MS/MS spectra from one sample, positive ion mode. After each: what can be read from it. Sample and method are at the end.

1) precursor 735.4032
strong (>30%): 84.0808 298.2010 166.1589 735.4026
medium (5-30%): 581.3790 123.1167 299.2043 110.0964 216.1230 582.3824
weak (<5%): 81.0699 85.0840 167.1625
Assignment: Fragments with one fitting formula: 166.1589 C11H20N+, 123.1167 C9H15+, 110.0964 C7H12N+, 84.0808 C5H10N+. Formula: undetermined. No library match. It comes off at 208 s.

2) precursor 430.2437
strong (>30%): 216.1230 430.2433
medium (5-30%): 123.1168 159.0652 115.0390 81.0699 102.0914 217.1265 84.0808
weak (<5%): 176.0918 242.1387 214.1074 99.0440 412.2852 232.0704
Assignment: [M+H]+ of C21H35NO8, probably COC(=O)CCC(=O)OCCN1C(C)(C)CC(OC(=O)CCC(=O)OC)CC1(C)C. Class: Carboxylic acids and derivatives. It comes off at 209 s.
Structure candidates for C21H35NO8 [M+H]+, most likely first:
  0.78 COC(=O)CCC(=O)OCCN1C(C)(C)CC(OC(=O)CCC(=O)OC)CC1(C)C
  0.22 other
Peak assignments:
  430.2433 = C21H36NO8+ precursor
  242.1387 = C12H20NO4+
  216.1230 = C10H18NO4+
  214.1074 = C10H16NO4+
  176.0918 = C7H14NO4+
  159.0652 = C7H11O4+ (*CCOC(=O)CCC(=O)OC)
  123.1168 = C9H15+
  115.0390 = C5H7O3+ (*C(=O)CCC(=O)OC)
  102.0914 = C5H12NO+
  84.0808 = C5H10N+ tetrahydropyridinium (piperidine type)
  81.0699 = C6H9+

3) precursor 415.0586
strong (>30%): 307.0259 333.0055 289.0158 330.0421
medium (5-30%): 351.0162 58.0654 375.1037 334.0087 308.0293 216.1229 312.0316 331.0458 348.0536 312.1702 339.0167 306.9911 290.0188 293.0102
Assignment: Fragments with one fitting formula: 58.0654 C3H8N+. Formula: undetermined. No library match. It comes off at 210 s.

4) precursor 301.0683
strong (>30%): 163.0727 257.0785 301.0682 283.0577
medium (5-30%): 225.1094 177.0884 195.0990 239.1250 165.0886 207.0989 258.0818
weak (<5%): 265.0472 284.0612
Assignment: Likely formula C14H14O6 ([M+Na]+, ion C14H14NaO6+). It comes off at 210 s.

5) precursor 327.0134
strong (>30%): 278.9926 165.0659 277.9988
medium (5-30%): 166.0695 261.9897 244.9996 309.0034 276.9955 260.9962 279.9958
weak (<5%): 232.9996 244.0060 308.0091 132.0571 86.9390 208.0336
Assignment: Likely metal adduct ion. It comes off at 211 s.

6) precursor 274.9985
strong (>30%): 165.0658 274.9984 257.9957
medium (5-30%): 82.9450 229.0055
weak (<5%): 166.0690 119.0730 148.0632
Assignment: Likely calcium adduct ion: CaC7H10N3O4Cl+. It comes off at 211 s.

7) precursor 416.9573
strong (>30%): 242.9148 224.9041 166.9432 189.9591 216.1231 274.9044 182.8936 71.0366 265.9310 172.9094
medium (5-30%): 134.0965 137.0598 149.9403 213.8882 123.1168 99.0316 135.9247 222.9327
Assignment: Likely inorganic or metal-containing ion. It comes off at 211 s.

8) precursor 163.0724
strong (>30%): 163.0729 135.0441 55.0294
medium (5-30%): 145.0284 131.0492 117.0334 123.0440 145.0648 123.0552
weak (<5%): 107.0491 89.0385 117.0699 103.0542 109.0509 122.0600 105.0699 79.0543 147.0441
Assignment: Fragments with one fitting formula: 123.0552 C6H7N2O+, 122.0600 C7H8NO+, 109.0509 C4H5N4+, 107.0491 C7H7O+, 89.0385 C7H5+, 79.0543 C6H7+, 55.0294 C2H3N2+. Formula: undetermined. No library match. It comes off at 211 s.

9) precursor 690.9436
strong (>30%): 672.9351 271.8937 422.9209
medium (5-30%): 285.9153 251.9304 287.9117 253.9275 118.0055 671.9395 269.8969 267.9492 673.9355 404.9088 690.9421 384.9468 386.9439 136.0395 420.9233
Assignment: Likely inorganic or metal-containing ion. It comes off at 212 s.

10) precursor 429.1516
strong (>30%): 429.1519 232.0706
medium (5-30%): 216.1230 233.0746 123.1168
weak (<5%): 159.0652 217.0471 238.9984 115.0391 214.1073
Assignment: Tentatively COc1cc(C(O)C(CO)Oc2c(OC)cc(C=CCO)cc2OC)ccc1O (C21H26O8, [M+Na]+). It comes off at 212 s.
Structure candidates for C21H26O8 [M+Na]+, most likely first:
  0.55 COc1cc(C(O)C(CO)Oc2c(OC)cc(C=CCO)cc2OC)ccc1O
  0.04 COc1ccc(C(O)C(CO)Oc2c(OC)cc(C=CCO)cc2OC)cc1O
  0.41 other
Peak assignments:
  429.1519 = C21H26NaO8+ precursor
  232.0706 = C11H13NaO4+•
  217.0471 = C10H10NaO4+
  159.0652 = C7H11O4+
  123.1168 = C9H15+

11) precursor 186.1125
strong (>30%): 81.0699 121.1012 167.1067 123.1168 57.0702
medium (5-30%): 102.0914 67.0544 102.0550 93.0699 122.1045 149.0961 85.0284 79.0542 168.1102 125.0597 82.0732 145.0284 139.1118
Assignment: Likely formula C9H15NO3 ([M+H]+, ion C9H16NO3+). This scan alone may not settle the call. It comes off at 213 s.
Structure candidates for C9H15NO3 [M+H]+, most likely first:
  0.06 CC(=O)CC(=O)NC(=O)CC(C)C (in silico)
  0.05 2-methyl-N-(3-oxobutanoyl)butanamide, CCC(C)C(=O)NC(=O)CC(C)=O
  0.04 N-(3-oxobutanoyl)pentanamide, CCCCC(=O)NC(=O)CC(C)=O
  0.85 other
Peak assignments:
  125.0597 = C7H9O2+
  102.0914 = C5H12NO+
  102.0550 = C4H8NO2+
  93.0699 = C7H9+
  85.0284 = C4H5O2+
  81.0699 = C6H9+
  79.0542 = C6H7+
  67.0544 = C5H7+
  57.0702 = C4H9+

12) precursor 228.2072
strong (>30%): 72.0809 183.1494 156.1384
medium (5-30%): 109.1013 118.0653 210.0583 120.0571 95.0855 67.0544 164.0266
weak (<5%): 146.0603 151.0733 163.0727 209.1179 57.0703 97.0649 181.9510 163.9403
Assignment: Composition C12H26N3O+; not identified further. This scan alone may not settle the call. It comes off at 213 s.
Peak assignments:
  183.1494 = C10H19N2O+
  156.1384 = C9H18NO+
  118.0653 = C8H8N+
  109.1013 = C8H13+
  97.0649 = C6H9O+
  95.0855 = C7H11+
  72.0809 = C4H10N+
  67.0544 = C5H7+
  57.0703 = C4H9+

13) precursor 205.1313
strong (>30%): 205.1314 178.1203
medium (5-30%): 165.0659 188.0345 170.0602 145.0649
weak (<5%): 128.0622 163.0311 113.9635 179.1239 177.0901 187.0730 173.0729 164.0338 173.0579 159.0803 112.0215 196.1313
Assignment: Ion formula probably C10H18N2NaO+. This scan alone may not settle the call. It comes off at 213 s.
Peak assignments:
  205.1314 = C10H18N2NaO+ precursor
  178.1203 = C9H17NNaO+

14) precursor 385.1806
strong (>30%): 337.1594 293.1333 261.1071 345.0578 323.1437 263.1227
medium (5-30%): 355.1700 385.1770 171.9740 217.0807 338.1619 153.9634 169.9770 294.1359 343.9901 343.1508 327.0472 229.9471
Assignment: Tentatively COCN(CO)c1nc(N(CO)COC)nc(N(COC)COC)n1 (C13H26N6O6, [M+Na]+). It comes off at 214 s.
Structure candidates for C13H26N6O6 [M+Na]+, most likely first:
  0.51 COCN(CO)c1nc(N(CO)COC)nc(N(COC)COC)n1
  0.10 COCN(COC)c1nc(N(CO)CO)nc(N(COC)COC)n1
  0.39 other
Peak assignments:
  385.1770 = C13H26N6NaO6+ precursor
  355.1700 = C12H24N6NaO5+
  337.1594 = C12H22N6NaO4+
  323.1437 = C11H20N6NaO4+
  293.1333 = C10H18N6NaO3+
  263.1227 = C9H16N6NaO2+
  261.1071 = C8H15N5O5+•
  217.0807 = C6H11N5O4+•

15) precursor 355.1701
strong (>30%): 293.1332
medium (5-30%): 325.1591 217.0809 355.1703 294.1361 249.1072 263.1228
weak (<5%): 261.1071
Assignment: Ion formula probably C12H24N6NaO5+. It comes off at 214 s.
Structure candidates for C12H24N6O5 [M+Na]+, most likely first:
  0.20 COCN(COC)c1nc(NCO)nc(N(COC)COC)n1
  0.15 COCNc1nc(N(CO)COC)nc(N(COC)COC)n1
  0.65 other
Peak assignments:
  355.1703 = C12H24N6NaO5+ precursor
  325.1591 = C11H22N6NaO4+
  293.1332 = C10H18N6NaO3+
  263.1228 = C9H16N6NaO2+
  249.1072 = C8H14N6NaO2+

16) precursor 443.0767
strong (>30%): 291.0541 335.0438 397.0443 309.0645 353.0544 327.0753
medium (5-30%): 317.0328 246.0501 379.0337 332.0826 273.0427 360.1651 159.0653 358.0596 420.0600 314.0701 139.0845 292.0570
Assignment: Fragments with one fitting formula: 159.0653 C7H11O4+. Formula: undetermined. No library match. It comes off at 215 s.

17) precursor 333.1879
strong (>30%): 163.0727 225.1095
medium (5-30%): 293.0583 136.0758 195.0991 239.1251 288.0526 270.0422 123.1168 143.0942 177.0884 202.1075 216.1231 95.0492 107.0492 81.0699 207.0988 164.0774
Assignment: Likely formula C12H24N6O5 ([M+H]+, ion C12H25N6O5+). It comes off at 215 s.
Structure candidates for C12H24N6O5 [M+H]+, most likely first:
  0.47 COCN(COC)c1nc(NCO)nc(N(COC)COC)n1
  0.30 COCNc1nc(N(CO)COC)nc(N(COC)COC)n1
  0.23 other
Peak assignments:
  239.1251 = C9H15N6O2+
  202.1075 = C9H16NO4+
  177.0884 = C7H9N6+
  163.0727 = C6H7N6+
  136.0758 = C8H10NO+
  107.0492 = C7H7O+
  95.0492 = C6H7O+
  81.0699 = C6H9+

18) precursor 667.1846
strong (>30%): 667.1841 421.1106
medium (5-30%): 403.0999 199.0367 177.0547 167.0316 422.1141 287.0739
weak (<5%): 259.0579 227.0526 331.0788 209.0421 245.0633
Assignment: Tentatively COc1cc(C=CC(=O)OC2C(O)C(CO)OC2(COC(C)=O)OC2OC(COC(C)=O)C(O)C(O)C2OC(C)=O)ccc1O or a related isomer (C28H36O17, [M+Na]+). Class: Carboxylic acids and derivatives. It comes off at 216 s.
Peak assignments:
  667.1841 = C28H36NaO17+ precursor
  421.1106 = C18H22NaO10+
  403.0999 = C18H20NaO9+
  331.0788 = C15H16NaO7+
  287.0739 = C10H16NaO8+
  259.0579 = C12H12NaO5+
  227.0526 = C8H12NaO6+
  199.0367 = C10H8NaO3+
  177.0547 = C10H9O3+
  167.0316 = C6H8NaO4+

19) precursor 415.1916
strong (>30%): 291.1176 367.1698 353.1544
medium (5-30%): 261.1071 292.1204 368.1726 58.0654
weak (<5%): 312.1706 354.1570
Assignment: Likely formula C14H28N6O7 ([M+Na]+, ion C14H28N6NaO7+). Another ion of the same compound would help confirm this. It comes off at 216 s.
Peak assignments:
  367.1698 = C13H24N6NaO5+
  353.1544 = C12H22N6NaO5+
  291.1176 = C9H17N5O6+•
  261.1071 = C8H15N5O5+•
  58.0654 = C3H8N+

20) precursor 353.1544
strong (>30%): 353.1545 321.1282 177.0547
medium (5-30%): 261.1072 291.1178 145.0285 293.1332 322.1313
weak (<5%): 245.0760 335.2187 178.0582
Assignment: Ion formula probably C12H22N6NaO5+. Another ion of the same compound would help confirm this. It comes off at 217 s.
Peak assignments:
  353.1545 = C12H22N6NaO5+ precursor
  321.1282 = C11H18N6NaO4+
  293.1332 = C10H18N6NaO3+
  291.1178 = C10H16N6NaO3+
  261.1072 = C9H14N6NaO2+

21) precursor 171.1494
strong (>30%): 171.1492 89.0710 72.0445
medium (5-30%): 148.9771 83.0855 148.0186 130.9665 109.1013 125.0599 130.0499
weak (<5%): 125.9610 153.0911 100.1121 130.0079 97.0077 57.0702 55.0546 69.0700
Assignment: Tentatively 3-Cyclohexyl-1,1-dimethylurea, CN(C)C(=O)NC1CCCCC1 (C9H18N2O, [M+H]+). It comes off at 218 s.
Structure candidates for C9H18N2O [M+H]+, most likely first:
  0.52 3-Cyclohexyl-1,1-dimethylurea, CN(C)C(=O)NC1CCCCC1
  0.48 other
Peak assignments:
  171.1492 = C9H19N2O+ precursor
  109.1013 = C8H13+
  100.1121 = C6H14N+
  89.0710 = C3H9N2O+
  83.0855 = C6H11+
  72.0445 = C3H6NO+
  69.0700 = C5H9+
  57.0702 = C4H9+
  55.0546 = C4H7+

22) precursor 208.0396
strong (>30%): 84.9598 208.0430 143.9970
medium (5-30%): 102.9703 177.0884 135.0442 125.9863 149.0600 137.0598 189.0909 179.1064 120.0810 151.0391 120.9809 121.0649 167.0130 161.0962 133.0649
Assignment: Formula: undetermined. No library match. It comes off at 218 s.

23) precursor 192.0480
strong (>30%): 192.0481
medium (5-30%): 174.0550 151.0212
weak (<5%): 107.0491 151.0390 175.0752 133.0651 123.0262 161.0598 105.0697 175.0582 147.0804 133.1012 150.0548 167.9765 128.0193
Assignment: Fragments with one fitting formula: 107.0491 C7H7O+, 105.0697 C8H9+. Formula: undetermined. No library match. It comes off at 221 s.

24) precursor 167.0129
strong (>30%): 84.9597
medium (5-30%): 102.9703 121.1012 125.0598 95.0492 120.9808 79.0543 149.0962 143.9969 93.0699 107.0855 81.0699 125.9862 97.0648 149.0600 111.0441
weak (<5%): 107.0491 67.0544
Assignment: Likely inorganic or metal-containing ion. This scan alone may not settle the call. It comes off at 222 s.

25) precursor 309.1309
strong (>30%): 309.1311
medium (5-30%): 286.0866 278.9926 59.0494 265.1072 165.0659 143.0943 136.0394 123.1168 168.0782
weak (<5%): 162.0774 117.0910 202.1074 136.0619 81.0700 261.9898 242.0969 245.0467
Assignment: Ion formula probably C14H22NaO6+. Another ion of the same compound would help confirm this. It comes off at 222 s.

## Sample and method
Acquired on: Q Exactive
Study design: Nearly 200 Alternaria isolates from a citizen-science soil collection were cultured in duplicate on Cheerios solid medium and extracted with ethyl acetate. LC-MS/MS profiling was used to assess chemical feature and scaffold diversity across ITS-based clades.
Material: fungal culture extract
Method: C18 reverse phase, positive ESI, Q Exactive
Time: 3 weeks
Extract: ethyl acetate
Run type: medium control
Project: Chemical and Genetic Fungal Diversity
